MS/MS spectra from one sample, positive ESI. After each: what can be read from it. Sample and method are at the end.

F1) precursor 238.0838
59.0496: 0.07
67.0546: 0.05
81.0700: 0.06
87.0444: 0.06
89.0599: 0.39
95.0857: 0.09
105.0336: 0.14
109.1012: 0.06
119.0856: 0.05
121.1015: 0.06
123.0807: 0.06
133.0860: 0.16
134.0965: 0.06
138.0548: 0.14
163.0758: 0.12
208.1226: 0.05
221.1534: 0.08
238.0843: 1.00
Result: Ion C13H13NNaO2+, likely [M+Na]+ of C13H13NO2; structure open. Another ion of the same compound would help confirm this. tR 2.8 min.
Peak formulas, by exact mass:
59.0496 = C3H7O+
67.0546 = C5H7+
81.0700 = C6H9+
87.0444 = C4H7O2+
95.0857 = C7H11+
105.0336 = C7H5O+
119.0856 = C9H11+
123.0807 = C8H11O+
134.0965 = C9H12N+
138.0548 = C7H8NO2+
163.0758 = C10H11O2+ loss of C3H2NNa
238.0843 = C13H13NNaO2+ (precursor)

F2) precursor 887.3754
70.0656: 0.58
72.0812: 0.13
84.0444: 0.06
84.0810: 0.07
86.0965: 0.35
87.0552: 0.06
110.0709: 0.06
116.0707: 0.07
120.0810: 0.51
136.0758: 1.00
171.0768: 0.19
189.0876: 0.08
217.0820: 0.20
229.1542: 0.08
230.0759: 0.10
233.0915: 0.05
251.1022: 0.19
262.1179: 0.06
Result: By mass alone: 120.0810 C8H10N+, 116.0707 C5H10NO2+, 110.0709 C5H8N3+, 87.0552 C3H7N2O+, 86.0965 C5H12N+, 84.0810 C5H10N+, 84.0444 C4H6NO+, 72.0812 C4H10N+, 70.0656 C4H8N+. Possible markers: 120.0810 (phenylalanine immonium), 86.0965 (leucine or isoleucine immonium), 70.0656 (proline immonium). tR 2.8 min.

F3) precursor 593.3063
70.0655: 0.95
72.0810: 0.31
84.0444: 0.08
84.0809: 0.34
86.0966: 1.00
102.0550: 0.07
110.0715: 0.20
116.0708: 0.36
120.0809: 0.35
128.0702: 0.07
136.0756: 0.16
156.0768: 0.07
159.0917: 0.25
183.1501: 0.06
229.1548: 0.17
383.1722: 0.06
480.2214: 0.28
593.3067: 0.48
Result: By mass alone: 159.0917 C10H11N2+, 120.0809 C8H10N+, 116.0708 C5H10NO2+, 102.0550 C4H8NO2+, 86.0966 C5H12N+, 84.0809 C5H10N+, 84.0444 C4H6NO+, 72.0810 C4H10N+, 70.0655 C4H8N+. Possible markers: 159.0917 (tryptophan immonium), 120.0809 (phenylalanine immonium), 86.0966 (leucine or isoleucine immonium). Formula candidates: C30H45N2O10+, score 0.12. tR 2.8 min.

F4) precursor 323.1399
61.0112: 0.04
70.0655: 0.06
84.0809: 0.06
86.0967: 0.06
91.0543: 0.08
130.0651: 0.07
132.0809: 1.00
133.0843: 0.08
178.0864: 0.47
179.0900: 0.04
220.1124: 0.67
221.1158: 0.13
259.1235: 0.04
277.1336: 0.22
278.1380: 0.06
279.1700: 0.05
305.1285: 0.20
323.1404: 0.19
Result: Ion C19H19N2O3+, likely [M+H]+ of C19H18N2O3; structure open. tR 2.9 min.
Ranked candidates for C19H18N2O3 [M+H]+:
O=C(CNC(Cc1ccccc1)C(=O)O)c1c[nH]c2ccccc12 (in silico): 0.19
not listed: 0.81
Peak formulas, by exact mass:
70.0655 = C4H8N+
84.0809 = C5H10N+
86.0967 = C5H12N+
91.0543 = C7H7+
130.0651 = C9H8N+
132.0809 = C9H10N+
178.0864 = C10H12NO2+
220.1124 = C16H14N+
259.1235 = C18H15N2+ loss of CH2O2 + H2O
277.1336 = C18H17N2O+ loss of CH2O2
305.1285 = C19H17N2O2+ loss of H2O
323.1404 = C19H19N2O3+ (precursor)

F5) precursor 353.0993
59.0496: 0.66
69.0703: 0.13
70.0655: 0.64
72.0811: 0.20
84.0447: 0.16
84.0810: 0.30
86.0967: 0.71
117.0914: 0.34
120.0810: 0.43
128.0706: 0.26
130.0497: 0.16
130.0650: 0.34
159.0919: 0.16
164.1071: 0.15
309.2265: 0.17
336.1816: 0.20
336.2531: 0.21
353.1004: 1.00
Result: By mass alone: 159.0919 C10H11N2+, 130.0650 C9H8N+, 130.0497 C5H8NO3+, 120.0810 C8H10N+, 117.0914 C6H13O2+, 86.0967 C5H12N+, 84.0810 C5H10N+, 84.0447 C4H6NO+, 72.0811 C4H10N+, 70.0655 C4H8N+, 69.0703 C5H9+, 59.0496 C3H7O+. Possible markers: 159.0919 (tryptophan immonium), 130.0650 (indole methylene), 120.0810 (phenylalanine immonium). Formula candidates: C15H17N2O8+, score 0.08. tR 2.9 min.

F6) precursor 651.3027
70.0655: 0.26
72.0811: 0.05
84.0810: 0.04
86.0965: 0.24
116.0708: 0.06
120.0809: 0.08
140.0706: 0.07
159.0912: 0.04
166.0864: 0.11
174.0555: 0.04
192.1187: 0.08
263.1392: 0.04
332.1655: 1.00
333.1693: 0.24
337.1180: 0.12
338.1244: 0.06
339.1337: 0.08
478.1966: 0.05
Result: Ion C34H43N4O9+, likely [M+H]+ of C34H42N4O9; structure open. A better scan would help confirm this. tR 3.0 min.
Peak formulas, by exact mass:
70.0655 = C4H8N+
72.0811 = C4H10N+
84.0810 = C5H10N+
86.0965 = C5H12N+
116.0708 = C5H10NO2+
120.0809 = C8H10N+
140.0706 = C7H10NO2+
166.0864 = C9H12NO2+
174.0555 = C10H8NO2+
337.1180 = C19H17N2O4+
339.1337 = C19H19N2O4+
478.1966 = C26H28N3O6+

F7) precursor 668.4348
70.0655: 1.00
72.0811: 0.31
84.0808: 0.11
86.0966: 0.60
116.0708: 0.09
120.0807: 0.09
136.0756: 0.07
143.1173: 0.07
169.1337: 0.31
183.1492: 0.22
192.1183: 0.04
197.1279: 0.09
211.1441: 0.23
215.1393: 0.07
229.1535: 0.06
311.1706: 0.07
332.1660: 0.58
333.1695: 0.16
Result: Tentatively CCC(C)C(N)C(=O)N1CCCC1C(=O)NC(C(=O)NCC(=O)NC(CC(C)C)C(=O)NC(C(=O)NCC(=O)O)C(C)CC)C(C)C or a related isomer (C32H57N7O8, [M+H]+). tR 3.0 min.
Peak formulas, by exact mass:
70.0655 = C4H8N+
72.0811 = C4H10N+
84.0808 = C5H10N+
86.0966 = C5H12N+
116.0708 = C5H10NO2+
120.0807 = C8H10N+
136.0756 = C8H10NO+
143.1173 = C7H15N2O+
169.1337 = C9H17N2O+
183.1492 = C10H19N2O+
197.1279 = C10H17N2O2+
211.1441 = C11H19N2O2+
215.1393 = C10H19N2O3+

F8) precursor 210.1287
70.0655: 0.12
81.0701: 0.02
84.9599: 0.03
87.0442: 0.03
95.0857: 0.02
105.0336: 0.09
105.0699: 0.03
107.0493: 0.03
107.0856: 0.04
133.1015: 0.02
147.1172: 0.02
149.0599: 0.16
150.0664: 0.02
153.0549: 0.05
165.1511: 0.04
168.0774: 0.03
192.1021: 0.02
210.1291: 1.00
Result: Ion formula probably C12H17FNO+. The call may need more than this one scan. tR 3.0 min.
Ranked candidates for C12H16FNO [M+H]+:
[(3S,4R)-4-(4-fluorophenyl)piperidin-3-yl]methanol, OCC1CNCCC1c1ccc(F)cc1: 0.13
not listed: 0.87
Peak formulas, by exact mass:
70.0655 = C4H8N+
81.0701 = C6H9+
95.0857 = C7H11+
105.0336 = C7H5O+
105.0699 = C8H9+
107.0493 = C7H7O+
107.0856 = C8H11+
210.1291 = C12H17FNO+ (precursor)

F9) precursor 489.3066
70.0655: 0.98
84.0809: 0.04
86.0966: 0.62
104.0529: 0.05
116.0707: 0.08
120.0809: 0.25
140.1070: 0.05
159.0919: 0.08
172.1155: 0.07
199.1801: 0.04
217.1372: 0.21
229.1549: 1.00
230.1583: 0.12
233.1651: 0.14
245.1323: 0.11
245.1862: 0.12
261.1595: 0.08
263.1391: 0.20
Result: Composition C26H41N4O5+; not identified further. A better scan would help confirm this. tR 3.0 min.
Peak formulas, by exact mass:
70.0655 = C4H8N+
84.0809 = C5H10N+
86.0966 = C5H12N+
116.0707 = C5H10NO2+
120.0809 = C8H10N+
140.1070 = C8H14NO+
159.0919 = C10H11N2+
229.1549 = C11H21N2O3+
233.1651 = C14H21N2O+
245.1323 = C19H17+
245.1862 = C12H25N2O3+
261.1595 = C15H21N2O2+
263.1391 = C14H19N2O3+

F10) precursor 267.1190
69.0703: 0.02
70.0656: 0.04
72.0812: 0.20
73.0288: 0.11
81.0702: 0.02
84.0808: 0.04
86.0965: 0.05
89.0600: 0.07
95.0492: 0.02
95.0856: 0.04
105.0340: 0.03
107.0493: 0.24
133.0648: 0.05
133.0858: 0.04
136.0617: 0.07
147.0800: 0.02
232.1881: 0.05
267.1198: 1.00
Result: By mass alone: 95.0856 C7H11+, 89.0600 C4H9O2+, 81.0702 C6H9+, 73.0288 C3H5O2+, 72.0812 C4H10N+, 70.0656 C4H8N+, 69.0703 C5H9+. Possible markers: 89.0600 (polyethylene glycol unit), 70.0656 (proline immonium). Formula candidates: C9H19N2O7+, score 0.35. tR 3.0 min.

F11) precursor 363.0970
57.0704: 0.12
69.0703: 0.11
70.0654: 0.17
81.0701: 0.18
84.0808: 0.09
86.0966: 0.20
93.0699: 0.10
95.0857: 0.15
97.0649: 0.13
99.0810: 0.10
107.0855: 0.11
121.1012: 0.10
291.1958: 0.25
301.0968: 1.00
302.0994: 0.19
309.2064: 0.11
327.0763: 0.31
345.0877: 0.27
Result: Ion formula probably C20H15N2O5+. tR 3.0 min.

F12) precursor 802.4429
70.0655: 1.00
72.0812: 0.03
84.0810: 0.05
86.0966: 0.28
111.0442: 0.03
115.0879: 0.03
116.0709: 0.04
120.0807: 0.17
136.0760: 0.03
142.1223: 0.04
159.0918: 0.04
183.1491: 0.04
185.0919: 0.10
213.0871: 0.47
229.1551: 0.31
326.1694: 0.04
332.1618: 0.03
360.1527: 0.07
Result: By mass alone: 120.0807 C8H10N+, 86.0966 C5H12N+, 84.0810 C5H10N+, 70.0655 C4H8N+. Possible markers: 120.0807 (phenylalanine immonium), 86.0966 (leucine or isoleucine immonium), 70.0655 (proline immonium). tR 3.0 min.

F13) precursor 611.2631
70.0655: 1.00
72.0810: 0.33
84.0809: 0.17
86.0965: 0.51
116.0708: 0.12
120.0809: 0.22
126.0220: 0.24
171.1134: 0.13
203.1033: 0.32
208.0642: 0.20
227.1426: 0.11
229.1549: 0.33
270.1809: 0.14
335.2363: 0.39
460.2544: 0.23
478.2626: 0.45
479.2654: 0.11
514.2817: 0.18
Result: Ion formula probably C26H47N2O10S2+. tR 3.0 min.
Peak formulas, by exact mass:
70.0655 = C4H8N+
72.0810 = C4H10N+
84.0809 = C5H10N+
86.0965 = C5H12N+
116.0708 = C5H10NO2+
120.0809 = C8H10N+
126.0220 = C2H8NO3S+
171.1134 = C8H15N2O2+
203.1033 = C8H15N2O4+
208.0642 = C7H14NO4S+
227.1426 = C16H19O+
229.1549 = C11H21N2O3+
478.2626 = C22H40NO10+
514.2817 = C26H44NO7S+ loss of H3NO3S

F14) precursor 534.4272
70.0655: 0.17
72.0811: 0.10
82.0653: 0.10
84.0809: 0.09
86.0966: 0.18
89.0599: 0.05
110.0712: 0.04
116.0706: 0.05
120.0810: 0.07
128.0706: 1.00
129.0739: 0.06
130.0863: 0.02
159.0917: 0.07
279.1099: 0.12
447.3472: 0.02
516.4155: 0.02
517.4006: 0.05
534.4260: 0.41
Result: Ion C31H56N3O4+, likely [M+H]+ of C31H55N3O4; structure open. A better scan would help confirm this. tR 3.1 min.
Peak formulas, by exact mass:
70.0655 = C4H8N+
72.0811 = C4H10N+
82.0653 = C5H8N+
84.0809 = C5H10N+
86.0966 = C5H12N+
116.0706 = C5H10NO2+
120.0810 = C8H10N+
128.0706 = C6H10NO2+
159.0917 = C10H11N2+
517.4006 = C31H53N2O4+ loss of NH3
534.4260 = C31H56N3O4+ (precursor)

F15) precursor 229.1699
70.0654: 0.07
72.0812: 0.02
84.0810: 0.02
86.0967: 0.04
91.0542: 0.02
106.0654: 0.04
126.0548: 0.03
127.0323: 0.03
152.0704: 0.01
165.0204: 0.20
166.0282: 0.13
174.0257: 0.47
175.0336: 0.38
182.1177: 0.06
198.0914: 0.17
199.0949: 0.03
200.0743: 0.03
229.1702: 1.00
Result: By mass alone: 106.0654 C7H8N+, 70.0654 C4H8N+. tR 3.1 min.

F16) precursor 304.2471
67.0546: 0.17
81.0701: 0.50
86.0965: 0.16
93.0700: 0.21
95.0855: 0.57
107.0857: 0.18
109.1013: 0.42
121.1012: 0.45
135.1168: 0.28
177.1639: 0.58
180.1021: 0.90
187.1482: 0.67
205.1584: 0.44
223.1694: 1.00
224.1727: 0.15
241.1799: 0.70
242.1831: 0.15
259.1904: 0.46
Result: Ion formula probably C16H34NO4+. tR 3.1 min.
Peak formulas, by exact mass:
67.0546 = C5H7+
81.0701 = C6H9+
93.0700 = C7H9+
95.0855 = C7H11+
107.0857 = C8H11+
109.1013 = C8H13+
121.1012 = C9H13+
135.1168 = C10H15+
177.1639 = C13H21+
187.1482 = C14H19+
205.1584 = C14H21O+ loss of C2H13NO3
223.1694 = C14H23O2+ loss of C2H11NO2
241.1799 = C14H25O3+ loss of C2H9NO
259.1904 = C14H27O4+ loss of C2H7N

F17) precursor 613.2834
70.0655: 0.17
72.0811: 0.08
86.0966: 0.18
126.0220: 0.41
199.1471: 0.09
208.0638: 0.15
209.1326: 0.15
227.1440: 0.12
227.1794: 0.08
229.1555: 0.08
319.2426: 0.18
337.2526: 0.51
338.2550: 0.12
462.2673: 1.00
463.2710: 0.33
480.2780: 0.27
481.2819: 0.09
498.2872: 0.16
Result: Tentatively 3-Sulfocholyltaurine, CC(CCC(=O)NCCS(=O)(=O)O)C1CCC2C3C(O)CC4CC(OS(=O)(=O)O)CCC4(C)C3CC(O)C12C or a related isomer (C26H45NO10S2, [M+NH4]+). Class: Steroids and steroid derivatives. tR 3.1 min.
Ranked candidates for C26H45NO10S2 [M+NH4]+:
3-Sulfocholyltaurine, CC(CCC(=O)NCCS(=O)(=O)O)C1CCC2C3C(O)CC4CC(OS(=O)(=O)O)CCC4(C)C3CC(O)C12C: 0.28
CC(CCC(=O)NCCS(=O)(=O)O)C1CCC2C3C(OS(=O)(=O)O)CC4CC(O)CCC4(C)C3CC(O)C12C: 0.14
CC(CCC(=O)NCCS(=O)(=O)O)C1CCC2C3C(O)CC4CC(O)CCC4(C)C3CC(OS(=O)(=O)O)C12C (in silico): 0.03
not listed: 0.55
Peak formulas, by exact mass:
70.0655 = C4H8N+
72.0811 = C4H10N+
86.0966 = C5H12N+
126.0220 = C2H8NO3S+
199.1471 = C15H19+
208.0638 = C7H14NO4S+
227.1440 = C16H19O+
227.1794 = C17H23+
229.1555 = C11H21N2O3+
462.2673 = C22H40NO9+
480.2780 = C22H42NO10+

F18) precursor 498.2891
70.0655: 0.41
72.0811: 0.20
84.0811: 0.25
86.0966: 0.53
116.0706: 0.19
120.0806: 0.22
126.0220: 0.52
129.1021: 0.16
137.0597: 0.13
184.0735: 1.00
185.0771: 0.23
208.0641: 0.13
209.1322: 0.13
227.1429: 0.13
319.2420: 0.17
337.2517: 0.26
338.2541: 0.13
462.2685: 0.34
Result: Losses from the precursor: 2 H2O to 462.2685. By mass alone: 120.0806 C8H10N+, 116.0706 C5H10NO2+, 86.0966 C5H12N+, 84.0811 C5H10N+, 72.0811 C4H10N+, 70.0655 C4H8N+. Possible markers: 120.0806 (phenylalanine immonium), 84.0811 (lysine or pipecolate immonium), 70.0655 (proline immonium). tR 3.2 min.

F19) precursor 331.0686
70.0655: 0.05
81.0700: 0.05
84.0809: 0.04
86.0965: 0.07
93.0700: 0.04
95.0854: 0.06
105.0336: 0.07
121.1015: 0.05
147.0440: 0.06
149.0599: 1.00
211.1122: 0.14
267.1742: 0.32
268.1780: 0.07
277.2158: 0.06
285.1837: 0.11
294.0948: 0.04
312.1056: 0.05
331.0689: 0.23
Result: Likely Flazin, O=C(O)c1cc2c([nH]c3ccccc32)c(-c2ccc(CO)o2)n1 (C17H12N2O4, [M+Na]+). Another ion of the same compound would help confirm this. tR 3.3 min.
Peak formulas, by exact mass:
105.0336 = C7H5O+
147.0440 = C9H7O2+
149.0599 = C9H9O2+
331.0689 = C17H12N2NaO4+ (precursor)

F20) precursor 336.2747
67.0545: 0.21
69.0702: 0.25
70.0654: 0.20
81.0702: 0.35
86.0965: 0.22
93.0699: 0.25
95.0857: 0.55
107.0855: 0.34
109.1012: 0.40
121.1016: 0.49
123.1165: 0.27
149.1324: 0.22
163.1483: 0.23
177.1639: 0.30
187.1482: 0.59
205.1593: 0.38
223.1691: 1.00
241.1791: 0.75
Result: Formula candidates: C17H38NO5+, score 0.72. Assuming C17H38NO5+: fragments: 241.1791 C14H25O3+, 223.1691 C14H23O2+, 205.1593 C14H21O+, 177.1639 C13H21+, 163.1483 C12H19+, 149.1324 C11H17+, 123.1165 C9H15+, 121.1016 C9H13+, 109.1012 C8H13+, 107.0855 C8H11+, 95.0857 C7H11+, 93.0699 C7H9+, 81.0702 C6H9+, 69.0702 C5H9+, 67.0545 C5H7+. tR 3.3 min.

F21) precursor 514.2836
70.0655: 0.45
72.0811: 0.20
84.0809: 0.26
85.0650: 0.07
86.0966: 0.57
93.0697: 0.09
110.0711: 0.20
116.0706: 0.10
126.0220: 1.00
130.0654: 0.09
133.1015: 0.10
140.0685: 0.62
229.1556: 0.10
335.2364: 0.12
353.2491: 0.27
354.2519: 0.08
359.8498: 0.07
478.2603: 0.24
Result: Ion formula probably C26H44NO7S+. Class: Steroids and steroid derivatives. tR 3.3 min.
Peak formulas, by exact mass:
70.0655 = C4H8N+
72.0811 = C4H10N+
84.0809 = C5H10N+
85.0650 = C5H9O+
86.0966 = C5H12N+
93.0697 = C7H9+
116.0706 = C5H10NO2+
126.0220 = C2H8NO3S+
130.0654 = C9H8N+
133.1015 = C10H13+
335.2364 = C24H31O+
478.2603 = C26H40NO5S+ loss of 2 H2O

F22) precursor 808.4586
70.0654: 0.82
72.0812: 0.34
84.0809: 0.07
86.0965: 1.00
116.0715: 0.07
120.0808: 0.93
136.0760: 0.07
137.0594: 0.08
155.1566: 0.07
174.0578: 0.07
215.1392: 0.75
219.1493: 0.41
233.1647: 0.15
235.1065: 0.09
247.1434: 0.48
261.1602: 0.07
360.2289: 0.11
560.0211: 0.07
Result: Ion formula probably C42H62N7O9+. tR 3.3 min.
Peak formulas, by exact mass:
70.0654 = C4H8N+
72.0812 = C4H10N+
84.0809 = C5H10N+
86.0965 = C5H12N+
116.0715 = C5H10NO2+
120.0808 = C8H10N+
136.0760 = C8H10NO+
137.0594 = C8H9O2+
215.1392 = C10H19N2O3+
219.1493 = C13H19N2O+
233.1647 = C14H21N2O+
247.1434 = C14H19N2O2+
261.1602 = C15H21N2O2+
360.2289 = C20H30N3O3+

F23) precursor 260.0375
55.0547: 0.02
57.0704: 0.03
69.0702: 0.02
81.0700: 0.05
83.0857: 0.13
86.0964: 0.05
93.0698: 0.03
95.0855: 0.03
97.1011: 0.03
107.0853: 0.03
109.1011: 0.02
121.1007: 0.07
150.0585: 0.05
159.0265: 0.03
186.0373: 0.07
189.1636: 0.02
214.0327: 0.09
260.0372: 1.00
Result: Losses from the precursor: CH2O2 to 214.0327, C2H2O3 to 186.0373. By mass alone: 57.0704 C4H9+, 55.0547 C4H7+. Formula candidates: C7H11NNaO8+, score 0.26. tR 3.3 min.

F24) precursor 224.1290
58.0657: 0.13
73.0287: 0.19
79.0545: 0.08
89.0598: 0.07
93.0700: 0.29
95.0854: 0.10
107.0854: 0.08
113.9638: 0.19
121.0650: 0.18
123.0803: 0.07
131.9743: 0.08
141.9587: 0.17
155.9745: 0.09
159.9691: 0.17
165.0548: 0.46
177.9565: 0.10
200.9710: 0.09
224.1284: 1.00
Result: Ion formula probably C12H18NO3+. tR 3.4 min.
Peak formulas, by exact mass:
58.0657 = C3H8N+
73.0287 = C3H5O2+
79.0545 = C6H7+
93.0700 = C7H9+
95.0854 = C7H11+
107.0854 = C8H11+
121.0650 = C8H9O+
123.0803 = C8H11O+
165.0548 = C9H9O3+ loss of C3H9N
224.1284 = C12H18NO3+ (precursor)

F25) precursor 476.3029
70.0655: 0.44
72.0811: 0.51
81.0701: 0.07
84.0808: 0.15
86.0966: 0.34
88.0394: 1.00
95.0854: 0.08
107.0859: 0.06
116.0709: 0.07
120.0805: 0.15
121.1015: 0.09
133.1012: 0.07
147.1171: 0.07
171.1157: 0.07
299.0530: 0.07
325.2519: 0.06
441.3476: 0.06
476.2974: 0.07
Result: By mass alone: 147.1171 C11H15+, 133.1012 C10H13+, 121.1015 C9H13+, 120.0805 C8H10N+, 116.0709 C5H10NO2+, 107.0859 C8H11+, 95.0854 C7H11+, 88.0394 C3H6NO2+, 86.0966 C5H12N+, 84.0808 C5H10N+, 81.0701 C6H9+, 72.0811 C4H10N+, 70.0655 C4H8N+. Possible markers: 120.0805 (phenylalanine immonium), 86.0966 (leucine or isoleucine immonium), 84.0808 (lysine or pipecolate immonium). Formula candidates: C24H46NO6S+, score 0.48; C27H42NO6+, score 0.19. tR 3.4 min.

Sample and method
Organism: Mus musculus
Mass spectrometer: QExactive
Material: feces
Time: 1 week
Strain: DBA/2J
Data set: Mouse Paroxetine administration
